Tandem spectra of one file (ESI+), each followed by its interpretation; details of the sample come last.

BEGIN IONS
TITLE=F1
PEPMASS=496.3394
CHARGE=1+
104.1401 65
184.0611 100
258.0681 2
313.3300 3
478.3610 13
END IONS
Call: Tentative composition C24H51NO7P+. This scan alone may not settle the call. RT 19.0 min.

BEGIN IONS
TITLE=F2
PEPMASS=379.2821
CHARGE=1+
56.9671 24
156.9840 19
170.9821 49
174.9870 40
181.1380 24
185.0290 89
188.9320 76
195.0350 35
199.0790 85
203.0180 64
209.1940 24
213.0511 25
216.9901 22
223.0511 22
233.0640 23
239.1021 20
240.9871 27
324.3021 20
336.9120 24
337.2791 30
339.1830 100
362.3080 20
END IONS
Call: The ion is C21H40NaO4+. This ion alone may not settle the call. Much of the strong signal is not assigned to this ion. RT 19.0 min.

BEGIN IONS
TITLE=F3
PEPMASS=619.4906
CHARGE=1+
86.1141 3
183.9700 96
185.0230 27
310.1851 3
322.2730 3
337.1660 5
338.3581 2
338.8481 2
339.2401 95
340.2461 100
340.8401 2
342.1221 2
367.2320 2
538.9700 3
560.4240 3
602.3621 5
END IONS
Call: Tentative composition C36H68NaO6+. This scan alone may not settle the call. Much of the strong signal is not assigned to this ion. RT 19.0 min.

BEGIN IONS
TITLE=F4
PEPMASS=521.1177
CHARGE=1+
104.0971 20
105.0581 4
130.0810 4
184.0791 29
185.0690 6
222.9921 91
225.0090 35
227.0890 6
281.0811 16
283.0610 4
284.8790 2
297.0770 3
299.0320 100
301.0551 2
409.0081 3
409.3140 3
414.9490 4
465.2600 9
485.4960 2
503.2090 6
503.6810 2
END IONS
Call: Reads as siloxane background ion. This scan alone may not settle the call. Estimated probability 0.93. RT 19.0 min.

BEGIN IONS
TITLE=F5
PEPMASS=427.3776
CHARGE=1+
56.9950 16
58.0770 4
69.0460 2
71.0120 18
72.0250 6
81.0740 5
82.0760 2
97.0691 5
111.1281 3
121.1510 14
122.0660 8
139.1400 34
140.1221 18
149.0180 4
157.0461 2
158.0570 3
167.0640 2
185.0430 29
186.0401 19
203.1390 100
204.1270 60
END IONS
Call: Tentative composition C26H51O4+. This scan alone may not settle the call. Much of the strong signal is not assigned to this ion. RT 19.0 min.

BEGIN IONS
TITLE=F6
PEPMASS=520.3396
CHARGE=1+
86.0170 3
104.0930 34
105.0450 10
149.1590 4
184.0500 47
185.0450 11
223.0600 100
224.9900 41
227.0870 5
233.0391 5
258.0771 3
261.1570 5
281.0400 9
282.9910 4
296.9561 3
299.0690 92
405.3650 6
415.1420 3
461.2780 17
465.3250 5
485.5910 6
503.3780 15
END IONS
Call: The ion is C26H51NO7P+. This scan alone may not settle the call. RT 19.0 min.

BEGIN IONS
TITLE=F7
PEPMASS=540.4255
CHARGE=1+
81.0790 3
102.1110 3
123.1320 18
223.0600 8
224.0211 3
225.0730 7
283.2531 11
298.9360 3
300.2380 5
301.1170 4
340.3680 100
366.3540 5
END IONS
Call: The ion is C31H58NO6+. This scan alone may not settle the call. Estimated probability 0.97. RT 19.0 min.
Peaks: 223.0600 C11H11O5+

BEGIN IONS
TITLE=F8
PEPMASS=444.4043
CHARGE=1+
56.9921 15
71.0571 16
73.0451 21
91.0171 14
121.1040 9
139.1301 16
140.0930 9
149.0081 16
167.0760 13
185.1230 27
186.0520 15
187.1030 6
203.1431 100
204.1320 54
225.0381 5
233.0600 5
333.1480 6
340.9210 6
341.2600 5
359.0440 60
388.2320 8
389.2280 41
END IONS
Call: Tentative composition C26H54NO4+. Much of the strong signal is not assigned to this ion. RT 18.9 min.

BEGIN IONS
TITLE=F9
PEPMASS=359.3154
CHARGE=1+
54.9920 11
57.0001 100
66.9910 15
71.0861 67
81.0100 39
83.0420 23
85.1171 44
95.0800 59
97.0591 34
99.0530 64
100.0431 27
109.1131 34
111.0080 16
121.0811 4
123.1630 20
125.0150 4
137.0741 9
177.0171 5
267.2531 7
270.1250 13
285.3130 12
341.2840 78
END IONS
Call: The ion is C21H43O4+. This scan alone may not settle the call. Much of the strong signal is not assigned to this ion. RT 19.0 min.

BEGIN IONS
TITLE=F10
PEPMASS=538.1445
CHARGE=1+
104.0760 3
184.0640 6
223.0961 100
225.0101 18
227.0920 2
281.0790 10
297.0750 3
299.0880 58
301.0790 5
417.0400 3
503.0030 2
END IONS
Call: Reads as siloxane background ion. This scan alone may not settle the call. Estimated probability 0.93. RT 19.0 min.

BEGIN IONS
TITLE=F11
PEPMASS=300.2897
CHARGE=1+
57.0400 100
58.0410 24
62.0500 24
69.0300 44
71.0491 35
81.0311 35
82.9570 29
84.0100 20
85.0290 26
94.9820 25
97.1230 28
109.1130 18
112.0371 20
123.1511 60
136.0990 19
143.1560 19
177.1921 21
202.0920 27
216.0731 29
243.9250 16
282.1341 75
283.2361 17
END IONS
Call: Tentative composition C18H38NO2+. RT 18.9 min.

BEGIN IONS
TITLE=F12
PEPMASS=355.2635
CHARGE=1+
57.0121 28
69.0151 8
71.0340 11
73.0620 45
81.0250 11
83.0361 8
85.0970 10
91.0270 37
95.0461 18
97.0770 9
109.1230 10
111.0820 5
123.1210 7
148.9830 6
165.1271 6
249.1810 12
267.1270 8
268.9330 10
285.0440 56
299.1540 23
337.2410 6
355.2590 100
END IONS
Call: Formula: undetermined. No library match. RT 19.0 min.

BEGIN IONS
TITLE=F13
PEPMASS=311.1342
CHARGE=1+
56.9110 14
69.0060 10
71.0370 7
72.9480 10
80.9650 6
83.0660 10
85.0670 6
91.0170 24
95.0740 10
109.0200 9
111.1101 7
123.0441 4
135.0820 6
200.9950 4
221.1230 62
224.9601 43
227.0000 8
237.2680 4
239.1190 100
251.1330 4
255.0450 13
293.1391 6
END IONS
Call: Reads as siloxane background ion. This scan alone may not settle the call. Estimated probability 0.93. RT 18.9 min.

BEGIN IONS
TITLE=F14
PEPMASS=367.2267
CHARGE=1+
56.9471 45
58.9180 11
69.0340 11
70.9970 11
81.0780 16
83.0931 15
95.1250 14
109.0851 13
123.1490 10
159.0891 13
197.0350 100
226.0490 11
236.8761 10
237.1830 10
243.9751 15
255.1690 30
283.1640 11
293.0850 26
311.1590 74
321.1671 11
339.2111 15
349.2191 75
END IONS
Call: Tentative composition C24H31O3+. RT 19.0 min.

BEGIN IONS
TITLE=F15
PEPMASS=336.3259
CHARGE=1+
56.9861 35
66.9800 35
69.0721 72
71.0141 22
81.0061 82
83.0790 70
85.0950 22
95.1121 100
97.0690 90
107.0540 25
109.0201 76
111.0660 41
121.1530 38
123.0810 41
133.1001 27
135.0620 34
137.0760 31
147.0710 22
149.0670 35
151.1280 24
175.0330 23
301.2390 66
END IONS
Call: The ion is C22H42NO+. This scan alone may not settle the call. Much of the strong signal is not assigned to this ion. RT 19.0 min.

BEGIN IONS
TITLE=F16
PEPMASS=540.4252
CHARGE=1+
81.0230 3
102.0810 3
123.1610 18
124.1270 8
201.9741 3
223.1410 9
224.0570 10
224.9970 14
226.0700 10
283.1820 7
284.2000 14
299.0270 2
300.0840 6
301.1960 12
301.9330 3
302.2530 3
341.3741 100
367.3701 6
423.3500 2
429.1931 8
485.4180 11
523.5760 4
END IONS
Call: The ion is C31H58NO6+. This scan alone may not settle the call. RT 19.0 min.

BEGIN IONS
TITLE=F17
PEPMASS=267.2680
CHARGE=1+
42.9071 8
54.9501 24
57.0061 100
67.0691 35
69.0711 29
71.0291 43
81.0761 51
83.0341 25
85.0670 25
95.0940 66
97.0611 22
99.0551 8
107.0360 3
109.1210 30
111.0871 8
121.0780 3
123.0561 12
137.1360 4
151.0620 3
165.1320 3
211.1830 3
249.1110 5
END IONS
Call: The ion is C18H35O+. This scan alone may not settle the call. Much of the strong signal is not assigned to this ion. RT 19.0 min.

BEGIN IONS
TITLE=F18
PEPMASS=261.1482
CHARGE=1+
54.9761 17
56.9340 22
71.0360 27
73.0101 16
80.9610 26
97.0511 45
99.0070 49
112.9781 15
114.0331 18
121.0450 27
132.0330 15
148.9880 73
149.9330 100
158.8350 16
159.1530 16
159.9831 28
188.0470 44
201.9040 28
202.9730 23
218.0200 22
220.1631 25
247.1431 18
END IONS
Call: Formula: undetermined. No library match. RT 18.9 min.

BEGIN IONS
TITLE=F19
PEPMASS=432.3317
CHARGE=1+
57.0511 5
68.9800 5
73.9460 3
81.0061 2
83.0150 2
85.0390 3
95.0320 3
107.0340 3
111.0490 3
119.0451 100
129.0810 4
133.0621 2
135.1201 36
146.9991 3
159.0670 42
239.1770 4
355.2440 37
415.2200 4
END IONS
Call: The ion is C23H46NO6+. This scan alone may not settle the call. Much of the strong signal is not assigned to this ion. RT 19.0 min.

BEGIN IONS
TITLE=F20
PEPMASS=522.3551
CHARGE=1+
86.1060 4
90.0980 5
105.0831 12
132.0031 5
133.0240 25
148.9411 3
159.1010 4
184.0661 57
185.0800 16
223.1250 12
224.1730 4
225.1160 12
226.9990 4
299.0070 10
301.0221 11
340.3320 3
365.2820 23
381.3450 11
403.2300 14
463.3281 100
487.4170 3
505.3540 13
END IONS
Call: The ion is C26H53NO7P+. This scan alone may not settle the call. Much of the strong signal is not assigned to this ion. RT 19.0 min.

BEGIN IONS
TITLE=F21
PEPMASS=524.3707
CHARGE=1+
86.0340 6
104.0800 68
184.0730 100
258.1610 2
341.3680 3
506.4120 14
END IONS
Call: The ion is C26H55NO7P+. This scan alone may not settle the call. Estimated probability 0.98. RT 18.9 min.
Peaks: 184.0730 C5H15NO4P+

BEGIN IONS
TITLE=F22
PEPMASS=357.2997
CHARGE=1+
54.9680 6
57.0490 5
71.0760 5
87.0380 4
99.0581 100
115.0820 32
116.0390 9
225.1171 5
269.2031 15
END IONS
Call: The ion is C21H41O4+. This scan alone may not settle the call. Much of the strong signal is not assigned to this ion. RT 19.0 min.

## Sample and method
Source: Homo sapiens
Acquired on: Orbitrap Eclipse
Method: MS/MS in quadrupole linear ion trap
Material: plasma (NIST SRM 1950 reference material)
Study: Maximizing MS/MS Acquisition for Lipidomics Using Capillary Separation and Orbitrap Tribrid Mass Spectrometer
